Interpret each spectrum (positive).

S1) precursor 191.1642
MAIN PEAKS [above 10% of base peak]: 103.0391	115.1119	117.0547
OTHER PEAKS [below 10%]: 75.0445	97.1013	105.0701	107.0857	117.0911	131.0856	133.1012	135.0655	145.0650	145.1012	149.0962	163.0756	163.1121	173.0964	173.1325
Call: The ion is C10H23O3+. A better scan would help confirm this. Some main peaks are unassigned, so the spectrum may be mixed. RT 7.1 min.

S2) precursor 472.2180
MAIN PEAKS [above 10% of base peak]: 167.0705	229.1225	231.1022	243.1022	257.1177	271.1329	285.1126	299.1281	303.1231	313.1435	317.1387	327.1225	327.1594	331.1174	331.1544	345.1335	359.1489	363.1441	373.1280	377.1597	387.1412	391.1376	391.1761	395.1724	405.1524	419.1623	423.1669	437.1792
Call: Ion C22H34NO10+, likely [M+NH4]+ of C22H30O10; structure open. RT 7.2 min.
Annotated peaks: m/z 167.0705 C9H11O3+ | m/z 229.1225 C15H17O2+ | m/z 231.1022 C14H15O3+ | m/z 243.1022 C15H15O3+ | m/z 257.1177 C16H17O3+ | m/z 313.1435 C19H21O4+ | m/z 327.1225 C19H19O5+ | m/z 327.1594 C20H23O4+ | m/z 331.1544 C19H23O5+ | m/z 345.1335 C19H21O6+ | m/z 359.1489 C20H23O6+ | m/z 363.1441 C19H23O7+ | m/z 373.1280 C20H21O7+ | m/z 377.1597 C20H25O7+ | m/z 391.1761 C21H27O7+

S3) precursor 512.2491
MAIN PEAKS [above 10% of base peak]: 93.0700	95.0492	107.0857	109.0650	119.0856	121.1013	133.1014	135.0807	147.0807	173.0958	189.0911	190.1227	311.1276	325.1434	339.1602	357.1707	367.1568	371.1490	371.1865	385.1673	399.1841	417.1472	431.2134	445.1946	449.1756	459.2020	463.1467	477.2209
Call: The ion is C25H38NO10+. RT 7.2 min.

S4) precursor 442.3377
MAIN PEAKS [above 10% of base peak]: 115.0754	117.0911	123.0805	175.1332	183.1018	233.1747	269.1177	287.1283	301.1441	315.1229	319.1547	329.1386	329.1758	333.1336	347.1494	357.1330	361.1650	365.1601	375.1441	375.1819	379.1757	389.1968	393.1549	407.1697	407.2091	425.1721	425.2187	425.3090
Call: Likely PPG (7), CC(O)COC(C)COC(C)COC(C)COC(C)COC(C)COC(C)CO or a close isomer (C21H44O8, [M+NH4]+). Some main peaks are unassigned, so the spectrum may be mixed. RT 7.2 min.

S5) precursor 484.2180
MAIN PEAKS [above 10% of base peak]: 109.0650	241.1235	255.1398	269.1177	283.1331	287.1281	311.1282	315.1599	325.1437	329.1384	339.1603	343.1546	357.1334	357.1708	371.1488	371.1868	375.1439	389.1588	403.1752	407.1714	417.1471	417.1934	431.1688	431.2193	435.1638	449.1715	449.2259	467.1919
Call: Ion C23H34NO10+, likely [M+NH4]+ of C23H30O10; structure open. RT 7.2 min.
Annotated peaks: m/z 109.0650 C7H9O+ | m/z 241.1235 C16H17O2+ | m/z 287.1281 C17H19O4+ | m/z 315.1599 C19H23O4+ | m/z 325.1437 C20H21O4+ | m/z 339.1603 C21H23O4+ | m/z 343.1546 C20H23O5+ | m/z 357.1334 C20H21O6+ | m/z 357.1708 C21H25O5+ | m/z 371.1488 C21H23O6+ | m/z 371.1868 C22H27O5+ | m/z 375.1439 C20H23O7+ | m/z 389.1588 C21H25O7+ | m/z 403.1752 C22H27O7+ | m/z 407.1714 C21H27O8+ | m/z 467.1919 C23H31O10+

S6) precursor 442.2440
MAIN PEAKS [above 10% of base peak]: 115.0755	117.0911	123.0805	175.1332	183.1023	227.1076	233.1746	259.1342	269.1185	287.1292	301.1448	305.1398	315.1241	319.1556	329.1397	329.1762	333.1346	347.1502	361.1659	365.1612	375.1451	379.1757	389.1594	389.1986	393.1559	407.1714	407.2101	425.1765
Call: Ion C22H36NO8+, likely [M+NH4]+ of C22H32O8; structure open. RT 7.2 min.

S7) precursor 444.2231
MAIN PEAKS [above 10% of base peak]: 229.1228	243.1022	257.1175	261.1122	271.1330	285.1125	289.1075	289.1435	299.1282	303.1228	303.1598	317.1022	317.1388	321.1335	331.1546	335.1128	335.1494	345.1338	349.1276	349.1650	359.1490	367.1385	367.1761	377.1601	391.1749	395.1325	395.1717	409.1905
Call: Ion C21H34NO9+, likely [M+NH4]+ of C21H30O9; structure open. RT 7.3 min.
Annotated peaks: m/z 229.1228 C15H17O2+ | m/z 243.1022 C15H15O3+ | m/z 299.1282 C18H19O4+ | m/z 303.1598 C18H23O4+ | m/z 317.1388 C18H21O5+ | m/z 331.1546 C19H23O5+ | m/z 335.1494 C18H23O6+ | m/z 345.1338 C19H21O6+ | m/z 349.1276 C18H21O7+ | m/z 349.1650 C19H25O6+ | m/z 359.1490 C20H23O6+ | m/z 367.1385 C18H23O8+ | m/z 367.1761 C19H27O7+ | m/z 377.1601 C20H25O7+ | m/z 391.1749 C21H27O7+

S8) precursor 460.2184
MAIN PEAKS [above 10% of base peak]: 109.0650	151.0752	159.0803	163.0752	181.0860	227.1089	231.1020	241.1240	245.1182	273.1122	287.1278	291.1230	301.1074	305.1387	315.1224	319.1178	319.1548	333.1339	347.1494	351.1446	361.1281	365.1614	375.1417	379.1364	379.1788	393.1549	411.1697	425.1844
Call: Ion C21H34NO10+, likely [M+NH4]+ of C21H30O10; structure open. RT 7.3 min.
Annotated peaks: m/z 109.0650 C7H9O+ | m/z 151.0752 C9H11O2+ | m/z 159.0803 C11H11O+ | m/z 163.0752 C10H11O2+ | m/z 181.0860 C10H13O3+ | m/z 231.1020 C14H15O3+ | m/z 245.1182 C15H17O3+ | m/z 315.1224 C18H19O5+ | m/z 319.1548 C18H23O5+ | m/z 333.1339 C18H21O6+ | m/z 347.1494 C19H23O6+ | m/z 351.1446 C18H23O7+ | m/z 361.1281 C19H21O7+ | m/z 393.1549 C20H25O8+

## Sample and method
Source given for the study: environmental samples
Acquired on: Q Exactive
Study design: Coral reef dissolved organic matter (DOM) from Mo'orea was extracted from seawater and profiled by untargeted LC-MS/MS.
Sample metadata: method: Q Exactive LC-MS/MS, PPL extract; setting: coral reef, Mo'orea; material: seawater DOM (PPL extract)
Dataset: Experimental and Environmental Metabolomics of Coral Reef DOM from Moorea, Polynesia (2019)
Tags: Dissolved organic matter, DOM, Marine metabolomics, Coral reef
